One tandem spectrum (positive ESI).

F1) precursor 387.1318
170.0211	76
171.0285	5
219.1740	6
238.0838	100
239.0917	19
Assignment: Ranked ion formulas (unconfirmed): C17H24ClN2O6+ 0.09. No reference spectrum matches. RT 346 s.

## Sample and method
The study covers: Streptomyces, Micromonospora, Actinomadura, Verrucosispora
Acquired on: Q Exactive
Sample metadata: extract: ethyl acetate; method: Q Exactive, C18, positive mode; medium: medium A1; strain: PTE-072; material: bacterial culture crude extract; time: 7 days
Data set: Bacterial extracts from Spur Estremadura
